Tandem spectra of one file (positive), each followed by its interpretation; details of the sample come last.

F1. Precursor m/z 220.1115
220.111 (100, C16H14N+ precursor), 143.072 (42, C10H9N+•), 128.062 (33, C10H8+•), 92.049 (30, C6H6N+), 115.054 (25, C9H7+), 204.081 (4, C15H10N+ (loss of CH4))
Call: Likely N-phenyl-2H-naphthalen-1-imine, C1=Cc2ccccc2C(=Nc2ccccc2)C1 (C16H13N, [M+H]+). Class: Naphthalenes. Eluted at 754 s.
Chance of each structure for C16H13N [M+H]+: N-phenyl-2H-naphthalen-1-imine, C1=Cc2ccccc2C(=Nc2ccccc2)C1: 0.72; N-phenyl-1H-naphthalen-2-imine, C1=Cc2ccccc2CC1=Nc1ccccc1: 0.06; not listed: 0.22

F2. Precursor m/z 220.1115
220.112 (100, C16H14N+ precursor), 143.073 (40, C10H9N+•), 128.062 (34, C10H8+•), 92.050 (32, C6H6N+), 115.054 (26, C9H7+), 204.081 (4, C15H10N+ (loss of CH4))
Call: Likely N-phenyl-2H-naphthalen-1-imine, C1=Cc2ccccc2C(=Nc2ccccc2)C1 (C16H13N, [M+H]+). Class: Naphthalenes. Eluted at 755 s.
Chance of each structure for C16H13N [M+H]+: N-phenyl-2H-naphthalen-1-imine, C1=Cc2ccccc2C(=Nc2ccccc2)C1: 0.72; N-phenyl-1H-naphthalen-2-imine, C1=Cc2ccccc2CC1=Nc1ccccc1: 0.06; not listed: 0.22

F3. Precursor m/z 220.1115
220.112 (100, C16H14N+ precursor), 143.073 (36, C10H9N+•), 128.062 (32, C10H8+•), 92.049 (30, C6H6N+), 115.054 (26, C9H7+), 205.088 (4, C15H11N+•)
Call: Likely N-phenyl-2H-naphthalen-1-imine, C1=Cc2ccccc2C(=Nc2ccccc2)C1 (C16H13N, [M+H]+). Class: Naphthalenes. Eluted at 757 s.
Chance of each structure for C16H13N [M+H]+: N-phenyl-2H-naphthalen-1-imine, C1=Cc2ccccc2C(=Nc2ccccc2)C1: 0.72; N-phenyl-1H-naphthalen-2-imine, C1=Cc2ccccc2CC1=Nc1ccccc1: 0.06; not listed: 0.22

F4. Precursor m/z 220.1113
220.112 (100, C16H14N+ precursor), 143.072 (35, C10H9N+•), 128.062 (30, C10H8+•), 92.049 (27, C6H6N+), 115.054 (23, C9H7+), 204.081 (4, C15H10N+ (loss of CH4)), 65.039 (1)
Call: Likely N-phenyl-2H-naphthalen-1-imine, C1=Cc2ccccc2C(=Nc2ccccc2)C1 (C16H13N, [M+H]+). Class: Naphthalenes. Eluted at 770 s.
Chance of each structure for C16H13N [M+H]+: N-phenyl-2H-naphthalen-1-imine, C1=Cc2ccccc2C(=Nc2ccccc2)C1: 0.72; N-phenyl-1H-naphthalen-2-imine, C1=Cc2ccccc2CC1=Nc1ccccc1: 0.06; not listed: 0.22

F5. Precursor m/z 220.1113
220.112 (100, C16H14N+ precursor), 143.073 (35, C10H9N+•), 128.062 (31, C10H8+•), 92.049 (29, C6H6N+), 115.054 (22, C9H7+), 204.081 (4, C15H10N+ (loss of CH4)), 65.039 (2, C5H5+)
Call: Likely N-phenyl-2H-naphthalen-1-imine, C1=Cc2ccccc2C(=Nc2ccccc2)C1 (C16H13N, [M+H]+). Class: Naphthalenes. Eluted at 771 s.
Chance of each structure for C16H13N [M+H]+: N-phenyl-2H-naphthalen-1-imine, C1=Cc2ccccc2C(=Nc2ccccc2)C1: 0.72; N-phenyl-1H-naphthalen-2-imine, C1=Cc2ccccc2CC1=Nc1ccccc1: 0.06; not listed: 0.22

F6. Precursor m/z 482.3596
104.107 (100, C5H14NO+), 482.359 (81, C24H53NO6P+ precursor), 184.073 (44), 124.999 (24, C2H6O4P+), 86.096 (22, C5H12N+)
Call: Likely the lipid LPC O-16:0 (C24H52NO6P, [M+H]+). Eluted at 773 s.

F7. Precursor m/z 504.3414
504.341 (100, C24H52NNaO6P+ precursor), 104.107 (85, C5H14NO+), 445.269 (32, C21H43NaO6P+ (loss of C3H9N)), 86.096 (26, C5H12N+), 361.274 (25, C23H37O3+), 119.086 (4)
Call: A weak lead: LPC O-16:0, C24H52NO6P, [M+Na]+. Eluted at 778 s.

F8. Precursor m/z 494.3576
184.073 (100), 104.107 (69, C5H14NO+), 236.149 (33), 116.107 (25, C6H14NO+), 86.097 (24, C5H12N+), 494.357 (16, C25H53NO6P+ precursor), 196.073 (5, C6H15NO4P+)
Call: Best ion formula, uncertain: C25H53NO6P+. Eluted at 781 s.

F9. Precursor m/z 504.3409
504.341 (100, C24H52NNaO6P+ precursor), 104.107 (67, C5H14NO+), 445.268 (31, C21H43NaO6P+ (loss of C3H9N)), 86.096 (15, C5H12N+), 146.981 (12, C2H5NaO4P+), 105.110 (4)
Call: A weak lead: LPC O-16:0, C24H52NO6P, [M+Na]+. Eluted at 786 s.

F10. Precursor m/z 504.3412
504.341 (100, C24H52NNaO6P+ precursor), 104.107 (68, C5H14NO+), 445.268 (29, C21H43NaO6P+ (loss of C3H9N)), 86.096 (20, C5H12N+), 146.981 (14, C2H5NaO4P+), 71.073 (2)
Call: A weak lead: LPC O-16:0, C24H52NO6P, [M+Na]+. Eluted at 788 s.

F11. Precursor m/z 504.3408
504.341 (100, C24H52NNaO6P+ precursor), 104.107 (71, C5H14NO+), 445.269 (29, C21H43NaO6P+ (loss of C3H9N)), 86.096 (19, C5H12N+), 146.981 (13, C2H5NaO4P+), 71.072 (2)
Call: A weak lead: LPC O-16:0, C24H52NO6P, [M+Na]+. Eluted at 789 s.

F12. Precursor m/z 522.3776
236.149 (100, C10H22NO5+), 522.377 (44, C30H52NO6+ precursor), 341.305 (19, C21H41O3+), 81.070 (3)
Call: Best ion formula, uncertain: C30H52NO6+. Eluted at 803 s.

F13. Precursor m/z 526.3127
341.304 (100, C21H41O3+), 88.039 (38, C3H6NO2+), 98.984 (26, H4O4P+), 106.050 (26, C3H8NO3+), 421.271 (20, C21H42O6P+), 155.010 (16, C3H8O5P+), 526.313 (14, C24H49NO9P+ precursor), 236.149 (13, C10H22NO5+), 173.020 (13, C3H10O6P+), 508.302 (11, C24H47NO8P+ (loss of H2O)), 354.300 (11, C21H40NO3+), 85.101 (9, C6H13+), 95.085 (8, C7H11+), 109.101 (6, C8H13+), 71.085 (5, C5H11+), 260.052 (5, C6H15NO8P+), 524.393 (4), 81.070 (4)
Call: A weak lead: LPS 18:0, C24H48NO9P, [M+H]+. Eluted at 811 s.

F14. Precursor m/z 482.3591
104.107 (100, C5H14NO+), 482.359 (57, C24H53NO6P+ precursor), 184.073 (41), 125.000 (25, C2H6O4P+), 86.096 (25, C5H12N+), 339.289 (9, C21H39O3+)
Call: Likely the lipid LPC O-16:0 (C24H52NO6P, [M+H]+). Eluted at 815 s.

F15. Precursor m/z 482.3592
104.107 (100, C5H14NO+), 482.360 (55, C24H53NO6P+ precursor), 184.073 (46), 86.096 (27, C5H12N+), 125.000 (26, C2H6O4P+), 339.290 (14, C21H39O3+), 308.294 (4), 71.073 (3), 83.085 (2)
Call: Likely the lipid LPC O-16:0 (C24H52NO6P, [M+H]+). Eluted at 816 s.

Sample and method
Sample origin: Orbicella faveolata
Mass spectrometer: impact II
Preparation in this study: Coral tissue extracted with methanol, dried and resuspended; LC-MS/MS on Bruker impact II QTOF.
This injection: material: coral tissue extract; setting: ECA; time: Summer; treatment: epoxy
Title: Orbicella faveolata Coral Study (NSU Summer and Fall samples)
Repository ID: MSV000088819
